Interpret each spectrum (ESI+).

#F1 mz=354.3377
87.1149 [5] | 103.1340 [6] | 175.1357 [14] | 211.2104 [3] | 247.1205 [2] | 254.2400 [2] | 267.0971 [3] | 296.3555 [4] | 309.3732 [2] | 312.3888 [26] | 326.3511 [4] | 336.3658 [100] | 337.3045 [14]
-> Composition C22H44NO2+; not identified further. A better scan would help confirm this. Some main peaks are unassigned, so the spectrum may be mixed. Retention 722 s.

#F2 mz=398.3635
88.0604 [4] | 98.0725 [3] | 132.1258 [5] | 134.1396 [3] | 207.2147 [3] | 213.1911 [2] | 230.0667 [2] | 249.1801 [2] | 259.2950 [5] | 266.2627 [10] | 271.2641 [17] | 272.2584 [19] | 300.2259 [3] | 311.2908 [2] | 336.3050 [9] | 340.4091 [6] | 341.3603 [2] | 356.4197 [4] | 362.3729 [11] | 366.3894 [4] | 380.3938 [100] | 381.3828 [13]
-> Ion formula probably C24H48NO3+. Some main peaks are unassigned, so the spectrum may be mixed. Retention 728 s.

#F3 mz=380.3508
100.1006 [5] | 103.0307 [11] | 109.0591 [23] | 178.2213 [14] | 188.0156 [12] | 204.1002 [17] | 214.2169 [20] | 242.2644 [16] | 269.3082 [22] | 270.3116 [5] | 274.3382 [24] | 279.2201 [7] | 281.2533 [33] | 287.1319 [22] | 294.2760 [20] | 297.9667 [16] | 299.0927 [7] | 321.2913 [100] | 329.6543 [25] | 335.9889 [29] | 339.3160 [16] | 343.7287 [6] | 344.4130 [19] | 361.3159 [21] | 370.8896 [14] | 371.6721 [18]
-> Ion formula probably C22H47NNaO2+. This ion alone may not settle the call. Some main peaks are unassigned, so the spectrum may be mixed. Retention 724 s.

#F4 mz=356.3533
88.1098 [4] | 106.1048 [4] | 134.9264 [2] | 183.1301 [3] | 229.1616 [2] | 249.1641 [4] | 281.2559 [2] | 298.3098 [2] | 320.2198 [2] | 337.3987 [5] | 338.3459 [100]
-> Ion formula probably C22H46NO2+. Retention 733 s.

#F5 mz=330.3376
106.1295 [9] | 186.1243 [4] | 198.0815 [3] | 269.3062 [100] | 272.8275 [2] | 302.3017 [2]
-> Composition C20H44NO2+; not identified further. Retention 720 s.

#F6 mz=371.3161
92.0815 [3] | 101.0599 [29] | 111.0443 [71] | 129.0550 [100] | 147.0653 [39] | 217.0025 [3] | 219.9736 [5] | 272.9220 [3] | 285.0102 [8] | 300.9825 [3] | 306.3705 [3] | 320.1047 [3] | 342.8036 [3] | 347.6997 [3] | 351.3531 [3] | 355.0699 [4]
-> [M+H]+ of C22H42O4, probably Di(2-ethylhexyl) adipate, CCCCC(CC)COC(=O)CCCCC(=O)OCC(CC)CCCC. Class: Fatty Acyls. (p = 0.75). Retention 727 s.
Possible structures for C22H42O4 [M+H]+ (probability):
Di(2-ethylhexyl) adipate, CCCCC(CC)COC(=O)CCCCC(=O)OCC(CC)CCCC, p=0.75
Dioctyl adipate, CCCCCCCCOC(=O)CCCCC(=O)OCCCCCCCC, p=0.07
something else, p=0.18
Fragment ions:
m/z 101.0599 C5H9O2+
m/z 111.0443 C6H7O2+
m/z 129.0550 C6H9O3+
m/z 147.0653 C6H11O4+

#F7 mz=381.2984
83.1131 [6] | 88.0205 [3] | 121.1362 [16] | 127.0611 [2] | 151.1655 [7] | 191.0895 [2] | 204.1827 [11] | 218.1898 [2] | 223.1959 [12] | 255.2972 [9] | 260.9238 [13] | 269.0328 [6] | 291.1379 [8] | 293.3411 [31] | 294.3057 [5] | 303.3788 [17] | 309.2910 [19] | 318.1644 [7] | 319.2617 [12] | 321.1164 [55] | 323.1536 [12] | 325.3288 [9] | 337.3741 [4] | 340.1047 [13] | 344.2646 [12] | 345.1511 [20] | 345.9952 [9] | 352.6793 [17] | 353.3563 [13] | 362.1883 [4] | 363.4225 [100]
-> Composition C21H42NaO4+; not identified further. This ion alone may not settle the call. Some main peaks are unassigned, so the spectrum may be mixed. Retention 723 s.

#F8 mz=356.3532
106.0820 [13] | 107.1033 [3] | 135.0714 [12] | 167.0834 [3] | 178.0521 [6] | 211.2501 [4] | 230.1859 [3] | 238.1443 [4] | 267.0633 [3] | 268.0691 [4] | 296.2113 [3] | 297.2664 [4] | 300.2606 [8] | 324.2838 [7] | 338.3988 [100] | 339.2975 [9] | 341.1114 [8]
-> Ion formula probably C22H46NO2+. Some main peaks are unassigned, so the spectrum may be mixed. Retention 713 s.

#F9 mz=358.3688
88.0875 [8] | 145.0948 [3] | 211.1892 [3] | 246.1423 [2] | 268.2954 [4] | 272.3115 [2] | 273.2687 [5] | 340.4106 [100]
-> Composition C22H48NO2+; not identified further. A better scan would help confirm this. Some main peaks are unassigned, so the spectrum may be mixed. Retention 715 s.

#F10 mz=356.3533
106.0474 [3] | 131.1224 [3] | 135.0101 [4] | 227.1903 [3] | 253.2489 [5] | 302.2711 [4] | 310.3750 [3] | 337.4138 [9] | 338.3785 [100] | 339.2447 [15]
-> Composition C22H46NO2+; not identified further. Some main peaks are unassigned, so the spectrum may be mixed. Retention 723 s.

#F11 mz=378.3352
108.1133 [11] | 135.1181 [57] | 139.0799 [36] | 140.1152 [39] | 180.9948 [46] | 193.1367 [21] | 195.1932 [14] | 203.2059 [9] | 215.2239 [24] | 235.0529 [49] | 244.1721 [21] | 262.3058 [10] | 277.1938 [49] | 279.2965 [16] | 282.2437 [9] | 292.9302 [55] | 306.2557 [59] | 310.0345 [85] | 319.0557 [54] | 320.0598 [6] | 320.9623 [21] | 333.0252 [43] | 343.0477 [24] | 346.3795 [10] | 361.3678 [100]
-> Ion formula probably C22H45NNaO2+. This ion alone may not settle the call. Some main peaks are unassigned, so the spectrum may be mixed. Retention 721 s.

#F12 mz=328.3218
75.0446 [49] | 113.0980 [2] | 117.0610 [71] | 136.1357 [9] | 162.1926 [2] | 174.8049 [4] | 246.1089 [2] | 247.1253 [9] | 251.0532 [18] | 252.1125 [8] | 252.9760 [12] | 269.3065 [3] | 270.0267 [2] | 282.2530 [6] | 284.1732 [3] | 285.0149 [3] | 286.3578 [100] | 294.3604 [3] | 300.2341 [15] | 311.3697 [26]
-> Ion formula probably C20H42NO2+. Some main peaks are unassigned, so the spectrum may be mixed. Retention 734 s.

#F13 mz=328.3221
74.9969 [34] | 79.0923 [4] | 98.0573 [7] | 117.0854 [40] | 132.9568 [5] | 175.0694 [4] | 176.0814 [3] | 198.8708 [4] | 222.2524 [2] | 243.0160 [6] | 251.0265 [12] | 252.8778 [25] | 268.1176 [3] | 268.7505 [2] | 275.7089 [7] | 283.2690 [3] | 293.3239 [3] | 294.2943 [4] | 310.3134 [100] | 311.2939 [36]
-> Composition C20H42NO2+; not identified further. Retention 709 s.

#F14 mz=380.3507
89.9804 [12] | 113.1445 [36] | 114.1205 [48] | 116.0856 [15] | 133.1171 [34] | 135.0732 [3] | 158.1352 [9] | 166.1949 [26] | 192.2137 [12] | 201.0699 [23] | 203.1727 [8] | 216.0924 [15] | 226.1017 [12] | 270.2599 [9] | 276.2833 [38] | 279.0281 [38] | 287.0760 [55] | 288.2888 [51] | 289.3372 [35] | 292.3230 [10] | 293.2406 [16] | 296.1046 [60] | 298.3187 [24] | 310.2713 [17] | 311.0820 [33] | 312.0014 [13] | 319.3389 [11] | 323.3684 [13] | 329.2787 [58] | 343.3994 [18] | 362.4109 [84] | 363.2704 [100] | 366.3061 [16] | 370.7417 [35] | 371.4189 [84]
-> Ion formula probably C22H47NNaO2+. This ion alone may not settle the call. Some main peaks are unassigned, so the spectrum may be mixed. Retention 714 s.

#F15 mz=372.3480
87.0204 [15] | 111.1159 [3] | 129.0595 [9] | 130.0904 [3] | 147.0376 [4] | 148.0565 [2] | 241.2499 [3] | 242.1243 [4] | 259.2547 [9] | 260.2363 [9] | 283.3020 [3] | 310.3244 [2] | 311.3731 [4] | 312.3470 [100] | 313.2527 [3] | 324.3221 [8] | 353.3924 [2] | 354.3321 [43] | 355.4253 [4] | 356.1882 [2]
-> Ion formula probably C22H46NO3+. Retention 721 s.

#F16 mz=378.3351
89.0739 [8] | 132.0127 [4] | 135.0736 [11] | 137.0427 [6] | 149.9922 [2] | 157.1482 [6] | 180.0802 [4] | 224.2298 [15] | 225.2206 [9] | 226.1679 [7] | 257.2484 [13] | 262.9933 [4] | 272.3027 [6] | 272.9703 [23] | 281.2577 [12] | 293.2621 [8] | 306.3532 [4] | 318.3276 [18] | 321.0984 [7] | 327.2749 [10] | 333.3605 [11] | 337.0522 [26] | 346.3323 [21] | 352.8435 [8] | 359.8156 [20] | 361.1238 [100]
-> Composition C22H45NNaO2+; not identified further. This ion alone may not settle the call. Some main peaks are unassigned, so the spectrum may be mixed. Retention 734 s.

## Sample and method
Sample origin: Homo sapiens
Instrument: LTQ Orbitrap Velos
Study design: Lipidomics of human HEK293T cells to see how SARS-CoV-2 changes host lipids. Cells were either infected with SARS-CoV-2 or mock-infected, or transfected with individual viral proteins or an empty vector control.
Time: 48 h
Treatment: viral protein M plasmid
Material: cells
Strain: HEK293T
Data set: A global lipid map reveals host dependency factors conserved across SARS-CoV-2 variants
